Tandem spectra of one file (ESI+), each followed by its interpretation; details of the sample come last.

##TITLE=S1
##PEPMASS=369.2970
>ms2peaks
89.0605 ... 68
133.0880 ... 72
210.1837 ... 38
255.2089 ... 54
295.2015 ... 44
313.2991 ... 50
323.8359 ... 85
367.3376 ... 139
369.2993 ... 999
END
Best ion formula, uncertain: C22H41O4+. This scan alone may not settle the call. Observed at 7.3 min.

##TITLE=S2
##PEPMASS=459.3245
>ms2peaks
83.0860 ... 29
87.0442 ... 115 [C4H7O2+]
89.0595 ... 160
109.0961 ... 35
133.0866 ... 313
134.0870 ... 46
177.0618 ... 41
177.1163 ... 146
221.1371 ... 68
239.2362 ... 74 [C16H31O+]
283.2632 ... 999 [C18H35O2+ (loss of C9H8N2O2)]
284.2689 ... 196
285.2714 ... 84
309.1933 ... 43
340.2116 ... 30
401.3577 ... 30
443.2956 ... 29
457.3276 ... 47
END
Best ion formula, uncertain: C27H43N2O4+. This scan alone may not settle the call. Observed at 7.4 min.

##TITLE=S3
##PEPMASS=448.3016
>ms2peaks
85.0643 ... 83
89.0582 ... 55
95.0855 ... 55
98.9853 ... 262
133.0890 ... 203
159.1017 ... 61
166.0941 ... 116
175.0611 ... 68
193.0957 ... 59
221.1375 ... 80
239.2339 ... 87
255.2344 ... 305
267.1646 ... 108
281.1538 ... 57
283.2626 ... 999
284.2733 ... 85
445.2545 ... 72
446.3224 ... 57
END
Low-mass fragments fit 159.1017 C8H15O3+, 95.0855 C7H11+. No confident formula. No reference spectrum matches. Observed at 7.4 min.

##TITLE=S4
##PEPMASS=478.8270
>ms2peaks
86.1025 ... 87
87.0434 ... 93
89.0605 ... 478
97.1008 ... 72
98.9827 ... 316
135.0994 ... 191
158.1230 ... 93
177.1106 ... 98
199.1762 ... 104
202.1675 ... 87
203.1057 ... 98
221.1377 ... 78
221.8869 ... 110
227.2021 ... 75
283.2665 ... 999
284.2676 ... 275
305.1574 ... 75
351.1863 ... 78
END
Low-mass fragments fit 97.1008 C7H13+, 89.0605 C4H9O2+, 87.0434 C4H7O2+. Commonly read as 89.0605 (polyethylene glycol unit), though other structures fit. No confident formula. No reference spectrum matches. Observed at 7.4 min.

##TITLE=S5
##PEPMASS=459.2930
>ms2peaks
89.0588 ... 145 [C4H9O2+]
95.0833 ... 27
118.0966 ... 24
131.0709 ... 29 [C6H11O3+]
133.0836 ... 119
149.1288 ... 22
171.1365 ... 36 [C10H19O2+]
177.1125 ... 62 [C8H17O4+]
179.1166 ... 34
195.1215 ... 22 [C8H19O5+]
221.1360 ... 29
239.2389 ... 44
283.2628 ... 548 [C18H35O2+ (loss of C6H8O6)]
284.2703 ... 72
327.2001 ... 30 [C14H31O8+ (loss of C10H12)]
457.2772 ... 32
457.3406 ... 42
459.2956 ... 999 [precursor]
END
Best ion formula, uncertain: C24H43O8+. This scan alone may not settle the call. Observed at 7.4 min.

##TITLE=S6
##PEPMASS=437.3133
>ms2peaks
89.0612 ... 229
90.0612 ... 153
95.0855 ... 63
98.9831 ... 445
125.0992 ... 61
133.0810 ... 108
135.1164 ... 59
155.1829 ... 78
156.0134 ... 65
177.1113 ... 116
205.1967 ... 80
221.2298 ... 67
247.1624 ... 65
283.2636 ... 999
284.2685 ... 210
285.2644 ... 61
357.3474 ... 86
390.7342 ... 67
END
Low-mass fragments fit 135.1164 C10H15+, 95.0855 C7H11+. No confident formula. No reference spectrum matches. Observed at 7.4 min.

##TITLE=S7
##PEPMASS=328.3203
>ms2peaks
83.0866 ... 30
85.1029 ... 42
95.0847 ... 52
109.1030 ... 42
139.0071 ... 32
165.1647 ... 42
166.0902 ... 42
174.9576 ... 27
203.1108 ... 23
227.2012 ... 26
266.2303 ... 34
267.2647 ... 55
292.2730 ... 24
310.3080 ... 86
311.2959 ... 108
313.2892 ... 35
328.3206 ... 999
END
Best ion formula, uncertain: C20H42NO2+. This scan alone may not settle the call. Observed at 7.4 min.

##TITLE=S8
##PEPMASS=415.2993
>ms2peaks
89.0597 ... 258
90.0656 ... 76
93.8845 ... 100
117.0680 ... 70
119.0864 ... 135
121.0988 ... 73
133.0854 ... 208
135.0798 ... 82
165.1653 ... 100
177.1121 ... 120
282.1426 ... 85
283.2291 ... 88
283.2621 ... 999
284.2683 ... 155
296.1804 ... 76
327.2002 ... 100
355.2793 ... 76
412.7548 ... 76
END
Low-mass fragments fit 89.0597 C4H9O2+. Commonly read as 89.0597 (polyethylene glycol unit), though other structures fit. No confident formula. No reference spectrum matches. Observed at 7.4 min.

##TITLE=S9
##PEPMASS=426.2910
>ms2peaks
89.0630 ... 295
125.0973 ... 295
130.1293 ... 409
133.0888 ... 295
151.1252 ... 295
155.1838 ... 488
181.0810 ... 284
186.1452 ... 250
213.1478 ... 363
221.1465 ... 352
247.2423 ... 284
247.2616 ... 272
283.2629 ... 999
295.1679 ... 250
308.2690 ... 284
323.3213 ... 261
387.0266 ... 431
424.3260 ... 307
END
No confident formula. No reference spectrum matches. Observed at 7.4 min.

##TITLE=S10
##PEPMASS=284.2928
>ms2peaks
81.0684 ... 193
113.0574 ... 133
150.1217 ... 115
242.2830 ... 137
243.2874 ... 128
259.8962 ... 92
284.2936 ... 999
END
Best ion formula, uncertain: C18H38NO+. This scan alone may not settle the call. Observed at 7.5 min.

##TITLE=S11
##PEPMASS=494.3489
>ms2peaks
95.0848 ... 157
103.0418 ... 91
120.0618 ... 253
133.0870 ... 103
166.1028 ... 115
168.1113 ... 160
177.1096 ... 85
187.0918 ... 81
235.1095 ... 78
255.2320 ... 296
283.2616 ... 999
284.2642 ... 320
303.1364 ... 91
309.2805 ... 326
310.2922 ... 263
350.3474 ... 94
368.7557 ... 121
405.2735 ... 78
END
Best ion formula, uncertain: C28H48NO6+. This scan alone may not settle the call. Observed at 7.5 min.

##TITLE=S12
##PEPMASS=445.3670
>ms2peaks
98.9824 ... 98
163.0984 ... 124
212.9166 ... 59
235.1547 ... 62
270.2096 ... 85
283.2640 ... 999 [C18H35O2+ (loss of C11H14O)]
284.2581 ... 85
307.2518 ... 111
426.3313 ... 82
427.3364 ... 105
443.2888 ... 65
443.3487 ... 95
END
The ion is C29H49O3+. This scan alone may not settle the call. Observed at 7.5 min.

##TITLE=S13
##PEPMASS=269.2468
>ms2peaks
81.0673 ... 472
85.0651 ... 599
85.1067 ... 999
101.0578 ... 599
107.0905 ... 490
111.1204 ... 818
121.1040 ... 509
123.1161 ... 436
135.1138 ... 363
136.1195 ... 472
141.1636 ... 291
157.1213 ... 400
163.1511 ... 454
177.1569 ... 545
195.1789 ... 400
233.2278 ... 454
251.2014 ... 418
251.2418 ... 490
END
The ion is C17H33O2+. This scan alone may not settle the call. Much of the strong signal is not assigned to this ion. Observed at 7.5 min.

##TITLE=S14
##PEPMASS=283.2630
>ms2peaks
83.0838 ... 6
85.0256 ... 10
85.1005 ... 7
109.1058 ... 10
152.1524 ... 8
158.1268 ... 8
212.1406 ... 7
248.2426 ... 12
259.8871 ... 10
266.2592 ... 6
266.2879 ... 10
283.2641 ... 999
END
Ion C18H35O2+, likely [M+H]+ of C18H34O2; structure open. Observed at 7.5 min.

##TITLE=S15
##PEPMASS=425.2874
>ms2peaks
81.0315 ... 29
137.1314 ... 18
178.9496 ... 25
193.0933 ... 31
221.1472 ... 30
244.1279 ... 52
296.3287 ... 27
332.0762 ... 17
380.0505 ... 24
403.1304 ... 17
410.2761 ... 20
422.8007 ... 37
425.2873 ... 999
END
Best ion formula, uncertain: C22H42NaO6+. This scan alone may not settle the call. Observed at 7.5 min.

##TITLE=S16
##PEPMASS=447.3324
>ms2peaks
99.1189 ... 54
103.0747 ... 38
109.1005 ... 53 [C8H13+]
135.1186 ... 44
165.0883 ... 45
173.1342 ... 69
183.1724 ... 200
193.1923 ... 56
281.1526 ... 136
283.2644 ... 999 [C18H35O2+ (loss of C6H12O5)]
283.7899 ... 42
284.2679 ... 361
285.2720 ... 47
341.1589 ... 40
371.1614 ... 49
399.2435 ... 33
445.2325 ... 134
445.3014 ... 38
END
Best ion formula, uncertain: C24H47O7+. This scan alone may not settle the call. Observed at 7.5 min.
Chance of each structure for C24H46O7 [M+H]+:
  2-[2-[2-(2-hexadecanoyloxyethoxy)ethoxy]ethoxy]acetic acid, CCCCCCCCCCCCCCCC(=O)OCCOCCOCCOCC(=O)O, p=15%
  CCCCCCC(O)CCCCCCCCCCC(=O)OC(CO)C1OCC(O)C1O, p=3%
  CCCCCCCCCCCCCCCC(=O)OCCOCC(O)C1OCC(O)C1O, p=3%
  something else, p=79%

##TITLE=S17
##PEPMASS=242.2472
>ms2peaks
83.0823 ... 142
85.1020 ... 167 [C6H13+ (loss of C9H19NO)]
208.8833 ... 85
224.2359 ... 82 [C15H30N+ (loss of H2O)]
242.2507 ... 999
END
Ion C15H32NO+, likely [M+H]+ of C15H31NO; structure open. Observed at 7.5 min.
Chance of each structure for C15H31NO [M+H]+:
  octapinol, CCCC(CCC)CC1CCN(CCO)CC1, p=28%
  CCCCCCCCCC1CC(O)CC(C)N1, p=7%
  6-Acetamidotridecane, CCCCCCCC(CCCCC)NC(C)=O, p=5%
  (5-decylpyrrolidin-2-yl)methanol, CCCCCCCCCCC1CCC(CO)N1, p=3%
  something else, p=57%

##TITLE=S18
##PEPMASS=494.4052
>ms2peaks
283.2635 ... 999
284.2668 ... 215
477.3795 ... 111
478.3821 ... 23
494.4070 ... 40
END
The ion is C26H56NO7+. Much of the strong signal is not assigned to this ion. Observed at 7.6 min.

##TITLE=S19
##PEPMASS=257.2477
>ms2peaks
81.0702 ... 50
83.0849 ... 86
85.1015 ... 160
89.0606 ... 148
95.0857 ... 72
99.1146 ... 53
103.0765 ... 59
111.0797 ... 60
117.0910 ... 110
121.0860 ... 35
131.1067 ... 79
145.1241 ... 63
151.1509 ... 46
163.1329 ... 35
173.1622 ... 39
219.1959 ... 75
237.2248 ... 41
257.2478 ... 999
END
The ion is C16H33O2+. Observed at 7.6 min.

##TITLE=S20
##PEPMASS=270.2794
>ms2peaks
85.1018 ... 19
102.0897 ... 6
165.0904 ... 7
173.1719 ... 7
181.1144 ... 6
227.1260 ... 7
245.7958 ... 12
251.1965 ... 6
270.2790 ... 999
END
Best ion formula, uncertain: C17H36NO+. Observed at 7.6 min.

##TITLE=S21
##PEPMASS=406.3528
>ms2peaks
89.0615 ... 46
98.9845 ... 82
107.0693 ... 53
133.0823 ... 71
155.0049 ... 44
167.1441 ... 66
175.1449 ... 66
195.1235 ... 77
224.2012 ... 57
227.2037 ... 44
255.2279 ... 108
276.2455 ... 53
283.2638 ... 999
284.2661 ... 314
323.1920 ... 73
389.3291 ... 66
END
Best ion formula, uncertain: C22H48NO5+. This scan alone may not settle the call. Much of the strong signal is not assigned to this ion. Observed at 7.6 min.

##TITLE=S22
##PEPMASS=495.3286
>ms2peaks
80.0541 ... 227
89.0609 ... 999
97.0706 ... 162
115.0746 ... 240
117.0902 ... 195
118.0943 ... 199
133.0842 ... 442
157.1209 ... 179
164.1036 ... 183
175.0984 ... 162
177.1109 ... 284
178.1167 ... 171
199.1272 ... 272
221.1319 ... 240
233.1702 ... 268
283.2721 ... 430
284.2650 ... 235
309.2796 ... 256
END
No confident formula. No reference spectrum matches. Observed at 7.6 min.

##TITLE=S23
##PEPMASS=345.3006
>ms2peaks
85.1004 ... 27
97.1020 ... 29
109.1007 ... 27
113.0594 ... 36
123.1257 ... 30
125.1356 ... 36
129.0499 ... 24
203.1811 ... 24
221.2234 ... 24
239.2346 ... 115
282.7821 ... 32
283.2638 ... 999 [C18H35O2+ (loss of C2H6O2)]
284.2675 ... 215
286.3083 ... 40
301.2793 ... 49
302.0156 ... 34
324.3184 ... 27
327.2071 ... 25
END
[M+H]+ of C20H40O4; a weak lead is 2-(2-hydroxyethoxy)ethyl hexadecanoate, CCCCCCCCCCCCCCCC(=O)OCCOCCO or something close to it. Likely class: Fatty Acyls. This scan alone may not settle the call. Observed at 7.6 min.
Chance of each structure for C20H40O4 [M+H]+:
  2-(2-hydroxyethoxy)ethyl hexadecanoate, CCCCCCCCCCCCCCCC(=O)OCCOCCO, p=61%
  something else, p=39%

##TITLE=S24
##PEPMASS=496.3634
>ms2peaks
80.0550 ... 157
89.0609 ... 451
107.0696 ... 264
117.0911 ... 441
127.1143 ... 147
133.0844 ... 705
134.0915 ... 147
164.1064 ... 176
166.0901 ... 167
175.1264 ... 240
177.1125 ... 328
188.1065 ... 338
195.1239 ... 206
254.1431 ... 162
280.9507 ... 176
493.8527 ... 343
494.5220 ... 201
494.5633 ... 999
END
Best ion formula, uncertain: C28H50NO6+. This scan alone may not settle the call. Observed at 7.7 min.

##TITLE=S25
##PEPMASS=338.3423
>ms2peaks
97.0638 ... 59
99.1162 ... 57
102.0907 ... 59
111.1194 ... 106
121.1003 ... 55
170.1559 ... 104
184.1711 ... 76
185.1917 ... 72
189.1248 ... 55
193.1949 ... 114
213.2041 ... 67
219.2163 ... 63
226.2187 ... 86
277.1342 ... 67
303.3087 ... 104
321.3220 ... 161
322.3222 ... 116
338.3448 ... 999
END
Low-mass fragments fit 121.1003 C9H13+, 99.1162 C7H15+. No confident formula. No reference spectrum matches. Observed at 7.7 min.

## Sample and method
Organism: Homo sapiens
Acquired on: maXis
Study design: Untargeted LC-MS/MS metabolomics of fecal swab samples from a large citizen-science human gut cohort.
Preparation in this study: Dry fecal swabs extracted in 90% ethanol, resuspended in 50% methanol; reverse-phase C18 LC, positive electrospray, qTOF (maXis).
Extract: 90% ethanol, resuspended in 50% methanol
Material: feces
Clinical group: healthy
Project: AmericanGut3K dataset
